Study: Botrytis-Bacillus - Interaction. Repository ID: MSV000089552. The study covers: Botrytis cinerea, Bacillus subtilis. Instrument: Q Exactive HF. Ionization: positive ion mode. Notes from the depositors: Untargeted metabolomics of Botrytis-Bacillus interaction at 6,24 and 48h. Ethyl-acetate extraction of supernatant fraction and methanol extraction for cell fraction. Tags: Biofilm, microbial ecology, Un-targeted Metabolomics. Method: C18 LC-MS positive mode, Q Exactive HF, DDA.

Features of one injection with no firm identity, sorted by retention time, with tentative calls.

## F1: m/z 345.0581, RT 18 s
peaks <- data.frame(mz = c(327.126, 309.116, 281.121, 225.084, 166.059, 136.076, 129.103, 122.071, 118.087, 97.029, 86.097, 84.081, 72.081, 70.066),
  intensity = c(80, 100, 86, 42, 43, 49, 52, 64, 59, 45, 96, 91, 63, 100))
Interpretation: Fragments with one fitting formula: 86.097 C5H12N+, 84.081 C5H10N+, 70.066 C4H8N+. Possible markers: 86.097 (leucine or isoleucine immonium), 84.081 (lysine or pipecolate immonium), 70.066 (proline immonium). No confident formula. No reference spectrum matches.

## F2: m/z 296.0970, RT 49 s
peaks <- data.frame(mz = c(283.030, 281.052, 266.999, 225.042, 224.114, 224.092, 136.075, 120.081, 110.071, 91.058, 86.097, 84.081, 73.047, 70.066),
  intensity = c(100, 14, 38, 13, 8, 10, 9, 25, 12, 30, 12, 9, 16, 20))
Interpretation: Fragments with one fitting formula: 120.081 C8H10N+, 86.097 C5H12N+, 70.066 C4H8N+. Possible markers: 120.081 (phenylalanine immonium), 70.066 (proline immonium). No confident formula. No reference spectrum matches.

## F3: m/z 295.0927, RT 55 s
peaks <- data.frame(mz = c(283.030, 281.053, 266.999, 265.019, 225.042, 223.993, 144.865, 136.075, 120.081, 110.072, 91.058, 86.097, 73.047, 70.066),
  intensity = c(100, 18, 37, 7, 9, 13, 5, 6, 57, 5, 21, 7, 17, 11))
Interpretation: Fragments with one fitting formula: 120.081 C8H10N+, 110.072 C5H8N3+, 70.066 C4H8N+. Possible markers: 120.081 (phenylalanine immonium). No confident formula. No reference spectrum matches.

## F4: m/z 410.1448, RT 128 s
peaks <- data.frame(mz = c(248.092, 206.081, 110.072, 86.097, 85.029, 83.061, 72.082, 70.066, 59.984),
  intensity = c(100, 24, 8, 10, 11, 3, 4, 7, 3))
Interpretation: Losses from the precursor: C6H10O5 to 248.092. Assigned ions: 248.092 C13H14NO4+, 206.081 C11H12NO3+. Ion C19H24NO9+, likely [M+H]+ of C19H23NO9; structure open.

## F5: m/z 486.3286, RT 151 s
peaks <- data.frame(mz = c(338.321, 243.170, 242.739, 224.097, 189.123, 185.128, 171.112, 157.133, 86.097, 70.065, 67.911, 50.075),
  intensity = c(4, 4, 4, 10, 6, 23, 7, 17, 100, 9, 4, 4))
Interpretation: Ion C23H44N5O6+, likely [M+H]+ of C23H43N5O6; structure open.

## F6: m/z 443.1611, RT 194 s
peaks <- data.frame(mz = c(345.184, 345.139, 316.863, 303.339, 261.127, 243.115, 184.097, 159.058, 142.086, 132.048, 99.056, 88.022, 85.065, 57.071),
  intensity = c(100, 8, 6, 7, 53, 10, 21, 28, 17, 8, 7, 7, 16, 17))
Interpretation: Losses from the precursor: H3PO4 to 345.184. Ion C16H32N2O8PS+, likely [M+H]+ of C16H31N2O8PS; structure open. Likely class: Carboxylic acids and derivatives.

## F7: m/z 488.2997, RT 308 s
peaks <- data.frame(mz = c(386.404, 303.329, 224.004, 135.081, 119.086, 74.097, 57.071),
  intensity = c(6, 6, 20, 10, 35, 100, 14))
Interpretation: Fragments with one fitting formula: 135.081 C9H11O+, 119.086 C9H11+, 74.097 C4H12N+. Ranked ion formulas (unconfirmed): C21H47NO9P+, score 0.16. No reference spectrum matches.

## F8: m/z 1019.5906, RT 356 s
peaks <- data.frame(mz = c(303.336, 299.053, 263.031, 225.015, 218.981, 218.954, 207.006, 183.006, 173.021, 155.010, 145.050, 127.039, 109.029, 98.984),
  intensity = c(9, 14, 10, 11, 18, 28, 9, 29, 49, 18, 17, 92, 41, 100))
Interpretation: Fragments with one fitting formula: 145.050 C6H9O4+, 127.039 C6H7O3+, 109.029 C6H5O2+. No confident formula. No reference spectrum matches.
